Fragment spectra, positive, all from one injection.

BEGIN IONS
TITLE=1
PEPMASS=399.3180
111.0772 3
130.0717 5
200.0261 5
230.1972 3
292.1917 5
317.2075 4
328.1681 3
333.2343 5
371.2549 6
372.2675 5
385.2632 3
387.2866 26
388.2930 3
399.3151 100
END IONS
Unassigned. Observed at 7.5 min.

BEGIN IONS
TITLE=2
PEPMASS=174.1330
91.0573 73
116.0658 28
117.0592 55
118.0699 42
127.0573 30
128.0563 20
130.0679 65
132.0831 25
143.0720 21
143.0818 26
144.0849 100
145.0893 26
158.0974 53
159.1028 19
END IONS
Losses from the precursor: C4H8 to 118.0699. Observed at 7.5 min.

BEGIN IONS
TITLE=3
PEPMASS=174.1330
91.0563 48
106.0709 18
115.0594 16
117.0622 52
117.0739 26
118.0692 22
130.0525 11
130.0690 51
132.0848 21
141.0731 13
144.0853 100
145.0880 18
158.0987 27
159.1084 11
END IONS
Candidate ion formulas, none certain: C9H20NS+ 0.52. If right, neutral C9H19NS, [M+H]+. Under C9H20NS+: main product ions: 144.0853 C7H14NS+, 132.0848 C6H14NS+, 130.0690 C6H12NS+, 118.0692 C5H12NS+, 117.0739 C6H13S+, 115.0594 C6H11S+. Losses from the precursor: C3H6 to 132.0848, C4H8 to 118.0692, C3H9N to 115.0594, C5H8 to 106.0709. Observed at 7.5 min.

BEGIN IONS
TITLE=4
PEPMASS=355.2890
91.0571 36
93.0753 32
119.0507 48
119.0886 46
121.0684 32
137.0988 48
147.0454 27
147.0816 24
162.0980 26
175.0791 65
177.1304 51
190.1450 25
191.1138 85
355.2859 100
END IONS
No confident match or formula. Observed at 7.5 min.

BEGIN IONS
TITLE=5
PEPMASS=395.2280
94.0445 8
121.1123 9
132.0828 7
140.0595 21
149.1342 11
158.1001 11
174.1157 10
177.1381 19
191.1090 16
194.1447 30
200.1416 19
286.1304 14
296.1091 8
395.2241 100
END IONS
By mass alone: 149.1342 C11H17+. Observed at 7.5 min.

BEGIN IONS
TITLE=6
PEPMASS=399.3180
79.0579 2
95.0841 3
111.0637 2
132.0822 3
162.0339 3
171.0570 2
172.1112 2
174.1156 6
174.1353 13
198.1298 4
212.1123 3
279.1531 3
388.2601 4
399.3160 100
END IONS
By mass alone: 132.0822 C9H10N+. Observed at 7.5 min.

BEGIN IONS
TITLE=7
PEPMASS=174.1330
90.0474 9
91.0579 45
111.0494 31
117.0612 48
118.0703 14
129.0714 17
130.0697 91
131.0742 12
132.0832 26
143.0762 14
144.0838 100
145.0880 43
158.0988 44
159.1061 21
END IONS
Losses from the precursor: C4H8 to 118.0703. Observed at 7.6 min.

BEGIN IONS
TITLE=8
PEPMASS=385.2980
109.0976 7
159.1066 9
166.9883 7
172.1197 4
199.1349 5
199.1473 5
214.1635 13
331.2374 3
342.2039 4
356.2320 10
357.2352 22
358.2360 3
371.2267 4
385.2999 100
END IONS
By mass alone: 172.1197 C6H14N5O+. Observed at 7.6 min.

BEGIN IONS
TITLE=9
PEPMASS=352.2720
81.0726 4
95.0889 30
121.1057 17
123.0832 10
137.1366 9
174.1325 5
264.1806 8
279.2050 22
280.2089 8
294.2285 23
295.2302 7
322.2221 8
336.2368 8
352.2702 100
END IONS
Best ion formula, uncertain: C17H38NO6+. The call may need more than this one scan. Observed at 7.6 min.

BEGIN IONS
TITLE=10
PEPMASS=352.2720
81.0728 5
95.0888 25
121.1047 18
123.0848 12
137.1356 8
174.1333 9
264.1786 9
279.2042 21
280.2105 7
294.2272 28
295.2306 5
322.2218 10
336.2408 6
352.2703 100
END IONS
Best ion formula, uncertain: C17H38NO6+. The call may need more than this one scan. Observed at 7.7 min.

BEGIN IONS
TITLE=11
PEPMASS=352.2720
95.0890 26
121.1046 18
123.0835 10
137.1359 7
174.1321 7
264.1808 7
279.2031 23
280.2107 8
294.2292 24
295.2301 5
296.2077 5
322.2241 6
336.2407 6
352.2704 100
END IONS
Best ion formula, uncertain: C17H38NO6+. The call may need more than this one scan. Observed at 7.7 min.

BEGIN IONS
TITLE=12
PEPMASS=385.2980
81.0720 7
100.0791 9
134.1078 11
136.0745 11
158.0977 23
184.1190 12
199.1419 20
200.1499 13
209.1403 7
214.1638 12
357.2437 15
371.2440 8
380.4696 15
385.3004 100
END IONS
By mass alone: 158.0977 C11H12N+. Observed at 7.7 min.

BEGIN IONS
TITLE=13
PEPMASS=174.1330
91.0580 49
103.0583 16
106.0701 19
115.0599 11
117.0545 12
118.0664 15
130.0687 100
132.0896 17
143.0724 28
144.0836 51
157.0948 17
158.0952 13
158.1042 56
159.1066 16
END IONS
Losses from the precursor: C3H9N to 115.0599, C5H8 to 106.0701. Observed at 7.8 min.

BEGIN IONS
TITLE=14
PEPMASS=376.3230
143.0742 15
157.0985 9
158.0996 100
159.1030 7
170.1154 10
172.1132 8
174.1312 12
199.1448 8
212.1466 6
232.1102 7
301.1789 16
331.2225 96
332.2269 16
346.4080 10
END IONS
By mass alone: 172.1132 C12H14N+, 157.0985 C7H13N2O2+. Observed at 7.9 min.

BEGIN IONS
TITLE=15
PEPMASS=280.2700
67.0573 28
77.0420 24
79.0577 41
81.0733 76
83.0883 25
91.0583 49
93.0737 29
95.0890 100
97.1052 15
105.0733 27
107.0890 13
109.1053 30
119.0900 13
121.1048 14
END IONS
Unknown. Observed at 7.9 min.

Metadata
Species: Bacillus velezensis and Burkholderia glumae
Acquired on: Xevo G2 Q-Tof
Preparation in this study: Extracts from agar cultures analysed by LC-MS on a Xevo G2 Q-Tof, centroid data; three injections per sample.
Sample: setting: co-culture zone, B. velezensis side; treatment: co-culture with B. glumae
Title: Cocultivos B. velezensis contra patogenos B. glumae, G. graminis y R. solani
